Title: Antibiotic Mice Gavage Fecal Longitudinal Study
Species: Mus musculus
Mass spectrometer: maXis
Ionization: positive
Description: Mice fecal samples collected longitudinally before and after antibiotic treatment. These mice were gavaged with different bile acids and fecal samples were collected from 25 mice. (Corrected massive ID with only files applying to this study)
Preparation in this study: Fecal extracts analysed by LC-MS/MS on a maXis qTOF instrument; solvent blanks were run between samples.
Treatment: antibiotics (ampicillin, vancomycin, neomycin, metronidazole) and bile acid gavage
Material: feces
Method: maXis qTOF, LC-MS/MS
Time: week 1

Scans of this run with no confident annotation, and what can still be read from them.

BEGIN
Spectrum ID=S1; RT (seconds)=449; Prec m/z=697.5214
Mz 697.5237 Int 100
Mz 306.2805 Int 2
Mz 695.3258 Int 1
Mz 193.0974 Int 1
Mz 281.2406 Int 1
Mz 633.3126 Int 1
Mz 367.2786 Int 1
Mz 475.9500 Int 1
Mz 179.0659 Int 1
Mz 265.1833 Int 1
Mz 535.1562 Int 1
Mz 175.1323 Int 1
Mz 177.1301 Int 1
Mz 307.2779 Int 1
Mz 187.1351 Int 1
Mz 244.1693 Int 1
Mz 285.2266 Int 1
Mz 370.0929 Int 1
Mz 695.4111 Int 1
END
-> Best ion formula, uncertain: C37H75N2NaO6P+. Another ion of the same compound would help confirm this.

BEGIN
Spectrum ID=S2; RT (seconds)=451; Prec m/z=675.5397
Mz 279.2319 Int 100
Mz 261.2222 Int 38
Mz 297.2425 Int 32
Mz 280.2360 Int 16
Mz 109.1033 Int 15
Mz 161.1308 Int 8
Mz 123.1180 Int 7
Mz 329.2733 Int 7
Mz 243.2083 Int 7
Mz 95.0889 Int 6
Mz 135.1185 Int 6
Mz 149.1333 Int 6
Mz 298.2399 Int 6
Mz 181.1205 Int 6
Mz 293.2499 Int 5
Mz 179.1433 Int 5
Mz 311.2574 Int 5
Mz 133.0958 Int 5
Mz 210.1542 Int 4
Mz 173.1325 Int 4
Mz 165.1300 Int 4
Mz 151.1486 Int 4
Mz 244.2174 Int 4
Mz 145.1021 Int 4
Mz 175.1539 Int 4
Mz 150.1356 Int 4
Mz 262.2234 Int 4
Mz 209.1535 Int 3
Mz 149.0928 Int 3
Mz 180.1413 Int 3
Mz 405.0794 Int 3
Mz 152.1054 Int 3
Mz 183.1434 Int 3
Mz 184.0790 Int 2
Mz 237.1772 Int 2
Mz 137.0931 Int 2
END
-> A weak lead: PE-Cer 35:1;O2, C37H75N2O6P, [M+H]+. A better scan would help confirm this.
Peak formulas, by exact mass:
m/z 149.1333 C11H17+
m/z 173.1325 C13H17+
m/z 179.1433 C12H19O+
m/z 261.2222 C18H29O+
m/z 279.2319 C18H31O2+
m/z 297.2425 C18H33O3+
m/z 311.2574 C19H35O3+

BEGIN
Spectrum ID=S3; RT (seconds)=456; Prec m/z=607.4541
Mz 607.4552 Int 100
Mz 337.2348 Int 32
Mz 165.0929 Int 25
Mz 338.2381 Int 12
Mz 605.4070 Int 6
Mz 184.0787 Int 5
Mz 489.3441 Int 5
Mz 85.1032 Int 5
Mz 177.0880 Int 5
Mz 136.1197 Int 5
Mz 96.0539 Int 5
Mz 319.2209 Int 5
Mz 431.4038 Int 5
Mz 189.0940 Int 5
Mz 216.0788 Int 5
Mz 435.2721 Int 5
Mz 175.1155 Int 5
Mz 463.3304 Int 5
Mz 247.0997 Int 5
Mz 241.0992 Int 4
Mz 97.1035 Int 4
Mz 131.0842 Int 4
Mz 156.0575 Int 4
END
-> Best ion formula, uncertain: C34H64NaO7+. A better scan would help confirm this.

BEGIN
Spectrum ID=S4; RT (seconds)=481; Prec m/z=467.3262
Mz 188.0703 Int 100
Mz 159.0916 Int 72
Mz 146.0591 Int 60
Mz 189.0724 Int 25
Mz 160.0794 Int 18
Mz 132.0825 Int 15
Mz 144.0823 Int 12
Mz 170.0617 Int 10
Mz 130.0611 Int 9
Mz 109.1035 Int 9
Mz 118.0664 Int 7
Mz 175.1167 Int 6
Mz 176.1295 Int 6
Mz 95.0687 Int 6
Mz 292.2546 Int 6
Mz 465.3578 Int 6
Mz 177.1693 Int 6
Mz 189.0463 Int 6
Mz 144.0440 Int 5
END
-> Ion formula C29H43N2O3+; adduct and structure open. Likely class: Carboxylic acids and derivatives. A better scan would help confirm this.
Peak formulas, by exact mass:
m/z 144.0440 C9H6NO+
m/z 146.0591 C9H8NO+
m/z 159.0916 C10H11N2+
m/z 188.0703 C11H10NO2+

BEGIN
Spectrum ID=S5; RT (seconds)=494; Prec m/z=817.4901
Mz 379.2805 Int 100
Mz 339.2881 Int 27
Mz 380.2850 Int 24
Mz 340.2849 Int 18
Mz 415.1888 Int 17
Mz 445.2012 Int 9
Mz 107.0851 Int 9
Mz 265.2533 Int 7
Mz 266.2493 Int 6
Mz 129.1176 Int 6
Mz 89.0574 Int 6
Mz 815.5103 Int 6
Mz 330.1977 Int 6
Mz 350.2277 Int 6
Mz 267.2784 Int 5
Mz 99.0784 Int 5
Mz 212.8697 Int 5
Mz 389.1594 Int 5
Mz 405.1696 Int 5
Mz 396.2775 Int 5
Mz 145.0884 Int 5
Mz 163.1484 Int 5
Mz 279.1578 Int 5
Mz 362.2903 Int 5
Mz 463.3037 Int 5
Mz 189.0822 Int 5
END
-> Fragments with one fitting formula: 163.1484 C12H19+, 107.0851 C8H11+.

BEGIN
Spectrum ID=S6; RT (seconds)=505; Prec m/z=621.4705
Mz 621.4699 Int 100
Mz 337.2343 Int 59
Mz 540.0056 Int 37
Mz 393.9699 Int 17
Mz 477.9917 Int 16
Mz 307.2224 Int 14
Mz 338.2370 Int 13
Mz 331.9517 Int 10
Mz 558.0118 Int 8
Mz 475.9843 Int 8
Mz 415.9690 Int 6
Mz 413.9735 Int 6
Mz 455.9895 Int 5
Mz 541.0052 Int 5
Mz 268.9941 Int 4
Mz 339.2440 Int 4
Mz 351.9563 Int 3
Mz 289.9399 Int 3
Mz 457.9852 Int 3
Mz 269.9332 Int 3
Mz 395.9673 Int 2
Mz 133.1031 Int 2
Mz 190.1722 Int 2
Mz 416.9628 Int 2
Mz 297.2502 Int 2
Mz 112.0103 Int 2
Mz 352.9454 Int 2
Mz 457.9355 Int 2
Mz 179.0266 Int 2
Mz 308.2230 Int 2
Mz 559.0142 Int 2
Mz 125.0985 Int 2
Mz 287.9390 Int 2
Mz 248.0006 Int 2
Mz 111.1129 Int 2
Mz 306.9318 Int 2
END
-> Best ion formula, uncertain: C35H66NaO7+. A better scan would help confirm this.

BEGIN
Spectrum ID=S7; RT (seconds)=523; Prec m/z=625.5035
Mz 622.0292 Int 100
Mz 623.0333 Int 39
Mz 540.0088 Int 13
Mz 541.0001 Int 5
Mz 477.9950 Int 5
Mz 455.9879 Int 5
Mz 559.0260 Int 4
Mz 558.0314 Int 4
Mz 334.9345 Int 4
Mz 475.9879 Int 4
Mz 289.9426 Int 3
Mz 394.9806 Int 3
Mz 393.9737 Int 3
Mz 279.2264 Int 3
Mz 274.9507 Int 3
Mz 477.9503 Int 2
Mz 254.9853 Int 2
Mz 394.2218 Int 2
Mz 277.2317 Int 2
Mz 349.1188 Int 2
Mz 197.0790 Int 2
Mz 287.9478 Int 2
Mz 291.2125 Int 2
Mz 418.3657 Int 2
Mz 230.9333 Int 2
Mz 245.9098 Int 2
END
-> Best ion formula, uncertain: C37H69O7+. Another ion of the same compound would help confirm this. Much of the strong signal is not assigned to this ion.

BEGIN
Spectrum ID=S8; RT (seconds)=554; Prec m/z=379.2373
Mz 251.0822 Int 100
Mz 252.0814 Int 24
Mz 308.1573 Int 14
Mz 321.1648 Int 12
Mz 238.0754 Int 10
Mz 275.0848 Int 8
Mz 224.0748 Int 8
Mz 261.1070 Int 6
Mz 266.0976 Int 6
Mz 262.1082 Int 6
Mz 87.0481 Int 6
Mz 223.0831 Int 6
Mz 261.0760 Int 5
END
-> [M+H]+ of C24H30N2O2; a weak lead is 1,4-bis(pentylamino)anthracene-9,10-dione, CCCCCNc1ccc(NCCCCC)c2c1C(=O)c1ccccc1C2=O or something close to it. Likely class: Anthracenes. A better scan would help confirm this.
Peak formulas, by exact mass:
m/z 251.0822 C15H11N2O2+
Possible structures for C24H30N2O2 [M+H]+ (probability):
0.36 1,4-bis(pentylamino)anthracene-9,10-dione, CCCCCNc1ccc(NCCCCC)c2c1C(=O)c1ccccc1C2=O
0.04 1,5-bis(pentylamino)anthracene-9,10-dione, CCCCCNc1cccc2c1C(=O)c1cccc(NCCCCC)c1C2=O
0.60 other

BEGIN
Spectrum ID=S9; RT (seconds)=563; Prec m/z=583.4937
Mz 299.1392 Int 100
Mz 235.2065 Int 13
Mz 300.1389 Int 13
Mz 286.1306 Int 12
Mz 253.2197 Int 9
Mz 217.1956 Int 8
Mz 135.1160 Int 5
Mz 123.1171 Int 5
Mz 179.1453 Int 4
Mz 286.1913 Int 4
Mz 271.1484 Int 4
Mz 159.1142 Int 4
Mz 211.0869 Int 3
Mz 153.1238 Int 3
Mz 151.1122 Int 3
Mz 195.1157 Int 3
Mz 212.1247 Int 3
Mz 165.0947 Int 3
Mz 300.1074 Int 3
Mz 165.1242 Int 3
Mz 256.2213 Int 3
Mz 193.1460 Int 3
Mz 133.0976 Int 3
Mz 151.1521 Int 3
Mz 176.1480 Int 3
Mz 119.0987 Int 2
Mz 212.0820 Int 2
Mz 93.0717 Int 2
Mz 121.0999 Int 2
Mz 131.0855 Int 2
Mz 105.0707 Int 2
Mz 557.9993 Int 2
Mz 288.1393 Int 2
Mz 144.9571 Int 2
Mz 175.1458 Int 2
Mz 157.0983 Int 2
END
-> Fragments with one fitting formula: 135.1160 C10H15+, 123.1171 C9H15+.

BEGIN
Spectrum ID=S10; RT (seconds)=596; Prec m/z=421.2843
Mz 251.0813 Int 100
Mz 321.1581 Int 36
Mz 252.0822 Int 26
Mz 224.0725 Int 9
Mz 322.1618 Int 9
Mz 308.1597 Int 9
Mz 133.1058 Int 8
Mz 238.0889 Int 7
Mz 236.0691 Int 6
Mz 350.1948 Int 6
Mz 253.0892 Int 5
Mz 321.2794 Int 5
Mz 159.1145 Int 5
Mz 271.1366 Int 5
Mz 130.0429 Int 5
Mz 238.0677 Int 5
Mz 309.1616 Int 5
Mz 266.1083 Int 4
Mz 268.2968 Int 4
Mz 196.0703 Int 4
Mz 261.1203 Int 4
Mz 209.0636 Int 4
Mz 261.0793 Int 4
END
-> Likely formula C27H36N2O2 ([M+H]+, ion C27H37N2O2+). A better scan would help confirm this.
Peak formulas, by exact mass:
m/z 236.0691 C15H10NO2+
m/z 251.0813 C15H11N2O2+
m/z 321.1581 C20H21N2O2+
Possible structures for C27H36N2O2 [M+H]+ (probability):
0.09 1-(2-ethylhexylamino)-4-(pentylamino)anthracene-9,10-dione, CCCCCNc1ccc(NCC(CC)CCCC)c2c1C(=O)c1ccccc1C2=O
0.07 CCCCCCCCNc1ccc(NCCCCC)c2c1C(=O)c1ccccc1C2=O (in silico)
0.84 other

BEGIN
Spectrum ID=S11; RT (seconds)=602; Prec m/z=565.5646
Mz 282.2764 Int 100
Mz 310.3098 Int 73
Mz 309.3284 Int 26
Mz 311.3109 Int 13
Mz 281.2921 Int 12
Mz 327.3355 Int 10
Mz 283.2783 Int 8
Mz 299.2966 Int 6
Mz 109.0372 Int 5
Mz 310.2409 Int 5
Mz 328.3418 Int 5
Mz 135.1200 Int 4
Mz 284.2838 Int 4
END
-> Ion formula C36H73N2O2+; adduct and structure open. A better scan would help confirm this.

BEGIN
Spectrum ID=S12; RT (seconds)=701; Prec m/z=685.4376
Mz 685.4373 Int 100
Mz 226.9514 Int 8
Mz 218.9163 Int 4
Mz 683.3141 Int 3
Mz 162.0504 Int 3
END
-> Best ion formula, uncertain: C42H63NaO4P+. Another ion of the same compound would help confirm this.

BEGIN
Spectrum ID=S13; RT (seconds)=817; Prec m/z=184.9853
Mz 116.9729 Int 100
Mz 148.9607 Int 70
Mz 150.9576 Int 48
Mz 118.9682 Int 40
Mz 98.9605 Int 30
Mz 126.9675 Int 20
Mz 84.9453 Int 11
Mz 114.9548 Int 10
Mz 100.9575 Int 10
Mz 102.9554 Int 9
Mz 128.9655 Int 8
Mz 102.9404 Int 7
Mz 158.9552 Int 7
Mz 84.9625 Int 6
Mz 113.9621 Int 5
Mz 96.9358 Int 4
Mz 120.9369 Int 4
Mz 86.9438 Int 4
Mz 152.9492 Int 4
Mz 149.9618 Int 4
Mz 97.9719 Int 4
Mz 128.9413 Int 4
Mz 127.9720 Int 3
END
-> Likely inorganic or metal-containing ion.
